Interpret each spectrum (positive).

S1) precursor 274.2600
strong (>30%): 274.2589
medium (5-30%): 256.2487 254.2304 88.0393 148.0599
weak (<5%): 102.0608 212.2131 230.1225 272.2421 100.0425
Precursor loses H2O to 256.2487. Formula: undetermined. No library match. RT 8.2 min.

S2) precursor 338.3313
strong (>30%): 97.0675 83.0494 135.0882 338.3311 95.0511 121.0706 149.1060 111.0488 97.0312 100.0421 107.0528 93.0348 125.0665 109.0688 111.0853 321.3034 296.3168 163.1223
Precursor loses NH3 to 321.3034. Low-mass fragments fit 83.0494 C5H7O+. Formula: undetermined. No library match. RT 6.8 min.

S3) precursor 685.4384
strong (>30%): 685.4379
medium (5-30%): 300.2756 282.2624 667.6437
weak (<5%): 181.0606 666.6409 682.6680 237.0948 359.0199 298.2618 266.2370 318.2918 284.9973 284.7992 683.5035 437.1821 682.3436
Ion formula probably C42H63NaO4P+. This ion alone may not settle the call. RT 7.0 min.

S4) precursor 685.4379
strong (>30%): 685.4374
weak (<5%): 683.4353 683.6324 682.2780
Composition C42H63NaO4P+; not identified further. This ion alone may not settle the call. RT 8.3 min.

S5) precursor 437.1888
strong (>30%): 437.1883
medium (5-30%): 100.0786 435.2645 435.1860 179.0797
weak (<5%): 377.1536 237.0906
Ion formula probably C25H29N2O3S+. A better scan would help confirm this. RT 8.9 min.

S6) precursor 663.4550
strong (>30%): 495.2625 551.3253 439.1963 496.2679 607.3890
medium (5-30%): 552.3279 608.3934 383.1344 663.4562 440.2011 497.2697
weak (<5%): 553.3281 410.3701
Composition C42H64O4P+; not identified further. A better scan would help confirm this. RT 8.4 min.

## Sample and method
MS platform: impact HD
Study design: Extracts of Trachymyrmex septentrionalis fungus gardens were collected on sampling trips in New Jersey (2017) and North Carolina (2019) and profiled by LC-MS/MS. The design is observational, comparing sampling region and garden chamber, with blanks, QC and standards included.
Run type: blank
Study: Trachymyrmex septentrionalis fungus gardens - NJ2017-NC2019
